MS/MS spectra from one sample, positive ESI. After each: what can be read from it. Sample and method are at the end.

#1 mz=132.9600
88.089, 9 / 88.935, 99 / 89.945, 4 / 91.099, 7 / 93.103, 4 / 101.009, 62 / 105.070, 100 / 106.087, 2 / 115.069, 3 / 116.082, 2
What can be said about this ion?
Likely inorganic or metal-containing ion. A better scan would help confirm this. Confidence 0.78. Observed at 10.5 min.

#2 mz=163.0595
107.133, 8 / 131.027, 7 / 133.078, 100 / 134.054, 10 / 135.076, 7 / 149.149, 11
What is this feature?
Best ion formula, uncertain: C6H11O5+. A better scan would help confirm this. Some main peaks are unassigned, so the spectrum may be mixed. Observed at 10.6 min.

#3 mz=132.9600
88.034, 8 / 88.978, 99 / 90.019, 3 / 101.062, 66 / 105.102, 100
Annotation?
Likely inorganic or metal-containing ion. A better scan would help confirm this. Confidence 0.78. Observed at 10.6 min.

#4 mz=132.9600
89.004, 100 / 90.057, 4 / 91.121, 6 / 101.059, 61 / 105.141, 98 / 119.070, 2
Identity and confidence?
Likely inorganic or metal-containing ion. A better scan would help confirm this. Confidence 0.78. Observed at 10.6 min.

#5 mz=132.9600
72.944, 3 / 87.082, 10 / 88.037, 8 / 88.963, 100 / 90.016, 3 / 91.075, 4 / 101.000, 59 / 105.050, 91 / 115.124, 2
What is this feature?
Likely inorganic or metal-containing ion. A better scan would help confirm this. Confidence 0.78. Observed at 10.6 min.

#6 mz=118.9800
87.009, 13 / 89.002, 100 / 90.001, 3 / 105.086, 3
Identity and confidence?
Likely inorganic or metal-containing ion. A better scan would help confirm this. Confidence 0.78. Observed at 10.6 min.

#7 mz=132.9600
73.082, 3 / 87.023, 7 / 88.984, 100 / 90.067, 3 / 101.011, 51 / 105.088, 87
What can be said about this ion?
Likely inorganic or metal-containing ion. A better scan would help confirm this. Confidence 0.78. Observed at 10.6 min.

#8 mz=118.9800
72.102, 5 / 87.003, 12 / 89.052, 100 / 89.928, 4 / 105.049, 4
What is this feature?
Likely inorganic or metal-containing ion. A better scan would help confirm this. Confidence 0.78. Observed at 10.6 min.

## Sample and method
Organism: Homo sapiens
MS platform: LTQ Orbitrap Velos (Thermo Scientific)
Study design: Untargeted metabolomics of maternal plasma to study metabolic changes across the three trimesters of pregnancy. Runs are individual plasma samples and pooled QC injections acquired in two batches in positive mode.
Material: maternal plasma
Project: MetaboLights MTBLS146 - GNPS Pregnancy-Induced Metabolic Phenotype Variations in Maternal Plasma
Tags: Homo sapiens
Accession: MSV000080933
